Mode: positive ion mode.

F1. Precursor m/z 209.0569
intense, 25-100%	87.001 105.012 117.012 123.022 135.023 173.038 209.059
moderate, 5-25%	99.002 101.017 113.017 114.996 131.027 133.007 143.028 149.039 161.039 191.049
Tentative formulas, best first: C6H13N2O4S+ 0.60. If right, neutral C6H12N2O4S, [M+H]+. If C6H13N2O4S+: main product ions: 191.049 C6H11N2O3S+, 173.038 C6H9N2O2S+, 161.039 C5H9N2O2S+, 149.039 C4H9N2O2S+, 143.028 C5H7N2OS+, 135.023 C3H7N2O2S+, 133.007 C3H5N2O2S+, 131.027 C4H7N2OS+, 123.022 C2H7N2O2S+, 117.012 C3H5N2OS+, 114.996 C3H3N2OS+, 113.017 C4H5N2S+, 105.012 C2H5N2OS+, 101.017 C3H5N2S+, 99.002 C3H3N2S+, 87.001 C2H3N2S+. Retention 1.4 min.

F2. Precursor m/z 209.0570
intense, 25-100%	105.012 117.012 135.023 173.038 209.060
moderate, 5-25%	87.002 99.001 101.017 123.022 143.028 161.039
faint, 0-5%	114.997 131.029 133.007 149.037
Tentative formulas, best first: C6H13N2O4S+ 0.32. Retention 2.6 min.

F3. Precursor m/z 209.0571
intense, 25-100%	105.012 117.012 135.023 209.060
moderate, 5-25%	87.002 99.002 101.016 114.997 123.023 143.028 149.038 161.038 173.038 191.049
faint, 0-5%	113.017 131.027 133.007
Tentative formulas, best first: C6H13N2O4S+ 0.60. If right, neutral C6H12N2O4S, [M+H]+. If C6H13N2O4S+: assigned ions: 191.049 C6H11N2O3S+, 173.038 C6H9N2O2S+, 161.038 C5H9N2O2S+, 149.038 C4H9N2O2S+, 143.028 C5H7N2OS+, 135.023 C3H7N2O2S+, 133.007 C3H5N2O2S+, 131.027 C4H7N2OS+, 123.023 C2H7N2O2S+, 117.012 C3H5N2OS+, 114.997 C3H3N2OS+, 113.017 C4H5N2S+, 105.012 C2H5N2OS+, 101.016 C3H5N2S+, 99.002 C3H3N2S+, 87.002 C2H3N2S+. Retention 3.1 min.

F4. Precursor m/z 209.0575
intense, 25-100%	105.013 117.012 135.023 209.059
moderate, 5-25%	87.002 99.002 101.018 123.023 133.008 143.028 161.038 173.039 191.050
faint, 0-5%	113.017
Tentative formulas, best first: C6H13N2O4S+ 0.19. Retention 3.9 min.

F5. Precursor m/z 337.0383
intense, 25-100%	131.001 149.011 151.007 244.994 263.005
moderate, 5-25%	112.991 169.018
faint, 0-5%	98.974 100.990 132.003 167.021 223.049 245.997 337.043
Tentative formulas, best first: C16H9N4O3S+ 0.10. Retention 7.4 min.

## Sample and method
MS platform: impact
Run type: blank
Study: Burkholderia trimethoprim LB
MassIVE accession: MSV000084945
